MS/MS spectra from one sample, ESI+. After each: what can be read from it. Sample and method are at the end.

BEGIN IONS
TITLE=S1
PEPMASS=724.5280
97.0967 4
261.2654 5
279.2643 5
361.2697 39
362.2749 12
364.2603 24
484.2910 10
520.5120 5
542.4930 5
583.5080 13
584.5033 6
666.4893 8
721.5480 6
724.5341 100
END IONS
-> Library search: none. No confident formula. Precursor loses C2H8NO4P to 583.5080. Eluted at 14.1 min.

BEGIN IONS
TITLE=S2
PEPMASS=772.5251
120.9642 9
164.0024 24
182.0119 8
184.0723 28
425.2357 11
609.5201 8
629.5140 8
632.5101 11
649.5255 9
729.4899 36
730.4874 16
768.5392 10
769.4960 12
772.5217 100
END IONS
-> Best ion formula, uncertain: C43H76NNaO7P+. This scan alone may not settle the call. Eluted at 14.1 min.

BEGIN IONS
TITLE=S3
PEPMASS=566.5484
252.2645 2 C17H34N+
254.2898 2
262.2470 3
264.2715 3
268.0930 2
268.2963 2 C18H38N+
270.2781 2 C17H36NO+
282.2763 12 C18H36NO+
300.2882 22 C18H38NO2+
301.2879 6 C22H37+
310.3047 2 C20H40NO+
546.5185 7
550.5189 2 C35H68NO3+ (CH4 lost)
566.5482 100 C36H72NO3+ (precursor)
END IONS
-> Ion C36H72NO3+, likely [M+H]+ of C36H71NO3; structure open. Eluted at 14.1 min.
Ranked candidates for C36H71NO3 [M+H]+: CCCCCCCCCCCCCCCCCC(=O)NCCCCCCCCCCCCCCCCCC(=O)O 0.14 | not listed 0.86

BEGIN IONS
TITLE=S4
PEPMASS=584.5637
264.2637 14 C18H34N+
265.2521 7 C18H33O+
267.2622 5
282.2753 19 C18H36NO+
284.2950 8 C18H38NO+
300.2856 16 C18H38NO2+
301.2869 8
318.3008 12 C18H40NO3+
566.5486 24 C36H72NO3+ (H2O lost)
567.5615 8
568.5605 5
581.5372 8
582.5147 5
584.5612 100 C36H74NO4+ (precursor)
END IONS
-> Best ion formula, uncertain: C36H74NO4+. Eluted at 14.1 min.

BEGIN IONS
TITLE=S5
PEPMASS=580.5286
95.0844 14 C7H11+
262.2487 22 C18H32N+
264.2625 27
265.2496 22 C18H33O+
282.2784 53 C18H36NO+
284.2946 10 C18H38NO+
300.2876 64 C18H38NO2+
318.2998 25 C18H40NO3+
322.2668 13
340.2834 25 C20H38NO3+
566.5476 46
567.5436 14
578.5499 11
580.5302 100 C36H70NO4+ (precursor)
END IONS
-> Ion C36H70NO4+, likely [M+H]+ of C36H69NO4; structure open. Eluted at 14.1 min.

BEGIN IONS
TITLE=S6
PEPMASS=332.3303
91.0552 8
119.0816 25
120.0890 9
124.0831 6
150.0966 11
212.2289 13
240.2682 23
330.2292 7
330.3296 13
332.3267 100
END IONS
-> Best ion formula, uncertain: C23H42N+. Eluted at 14.1 min.

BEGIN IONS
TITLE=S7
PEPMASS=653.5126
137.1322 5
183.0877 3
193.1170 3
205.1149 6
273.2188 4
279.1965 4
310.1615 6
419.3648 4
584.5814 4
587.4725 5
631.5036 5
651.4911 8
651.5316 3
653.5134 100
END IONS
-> Best ion formula, uncertain: C40H70NaO5+. Another ion of the same compound would help confirm this. Eluted at 14.1 min.

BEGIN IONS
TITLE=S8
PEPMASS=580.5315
262.2463 19
264.2668 50 C18H34N+
265.2508 20 C18H33O+
280.2620 15 C18H34NO+
282.2745 91 C18H36NO+
284.2897 23 C18H38NO+
300.2861 49 C18H38NO2+
318.2969 30 C18H40NO3+
340.2848 15 C20H38NO3+
548.5520 11
566.5497 100
567.5507 17
578.5414 10
580.5303 79 C36H70NO4+ (precursor)
END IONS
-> Composition C36H70NO4+; not identified further. Eluted at 14.1 min.

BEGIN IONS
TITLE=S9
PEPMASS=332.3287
91.0585 9
119.0837 27 C9H11+
193.1913 5
207.1240 6
212.1987 4
212.2284 6
240.2668 15 C16H34N+ (C7H8 lost)
279.7014 9
332.3299 100 C23H42N+ (precursor)
END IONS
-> Best ion formula, uncertain: C23H42N+. Eluted at 14.2 min.

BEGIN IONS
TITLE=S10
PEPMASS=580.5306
262.2486 6 C18H32N+
264.2645 39 C18H34N+
265.2503 15 C18H33O+
280.2597 9 C18H34NO+
282.2767 55 C18H36NO+
283.2802 7
284.2891 17
300.2884 52 C18H38NO2+
318.2972 22 C18H40NO3+
340.2890 10
548.5392 18
566.5494 100
567.5527 18
580.5275 39 C36H70NO4+ (precursor)
END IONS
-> Composition C36H70NO4+; not identified further. Eluted at 14.2 min.

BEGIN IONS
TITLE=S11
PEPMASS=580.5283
123.1158 7 C9H15+
264.2662 48 C18H34N+
265.2477 13 C18H33O+
270.2766 8 C17H36NO+
280.2623 11 C18H34NO+
282.2752 67 C18H36NO+
284.2935 29 C18H38NO+
300.2870 60 C18H38NO2+
318.3001 33 C18H40NO3+
341.2841 12
548.5317 23
566.5501 100
567.5485 21
580.5273 46 C36H70NO4+ (precursor)
END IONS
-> Composition C36H70NO4+; not identified further. Eluted at 14.2 min.

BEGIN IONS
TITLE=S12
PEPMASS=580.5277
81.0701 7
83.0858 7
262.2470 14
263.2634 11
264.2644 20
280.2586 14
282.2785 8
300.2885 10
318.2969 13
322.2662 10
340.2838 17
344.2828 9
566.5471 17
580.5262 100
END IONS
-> Best ion formula, uncertain: C36H70NO4+. Eluted at 14.2 min.

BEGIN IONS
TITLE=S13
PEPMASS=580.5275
102.0552 7 C4H8NO2+
262.2528 18 C18H32N+
280.2621 7 C18H34NO+
282.2755 5 C18H36NO+
300.2879 5 C18H38NO2+
318.2969 3 C18H40NO3+
322.2698 5 C20H36NO2+
326.3080 3
340.2809 17 C20H38NO3+
341.2852 4
548.5392 4
566.5507 8
567.5702 3
580.5255 100 C36H70NO4+ (precursor)
END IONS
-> Best ion formula, uncertain: C36H70NO4+. Eluted at 14.3 min.

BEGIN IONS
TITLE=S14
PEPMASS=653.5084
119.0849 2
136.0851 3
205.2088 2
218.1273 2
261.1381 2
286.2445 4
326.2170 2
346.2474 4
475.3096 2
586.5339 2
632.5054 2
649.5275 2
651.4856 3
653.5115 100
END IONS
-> Best ion formula, uncertain: C40H70NaO5+. Another ion of the same compound would help confirm this. Eluted at 14.3 min.

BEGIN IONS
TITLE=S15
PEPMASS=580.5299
102.0549 5 C4H8NO2+
121.1007 4 C9H13+
245.2235 3 C18H29+
262.2510 13 C18H32N+
263.2528 3
280.2583 11 C18H34NO+
281.2682 3
300.2922 3
322.2703 12 C20H36NO2+
340.2800 27 C20H38NO3+
341.2828 8
566.5459 3
578.5189 3
580.5282 100 C36H70NO4+ (precursor)
END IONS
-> Ion C36H70NO4+, likely [M+H]+ of C36H69NO4; structure open. This scan alone may not settle the call. Eluted at 14.3 min.

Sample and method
Species: Mus musculus
Acquired on: maXis
Preparation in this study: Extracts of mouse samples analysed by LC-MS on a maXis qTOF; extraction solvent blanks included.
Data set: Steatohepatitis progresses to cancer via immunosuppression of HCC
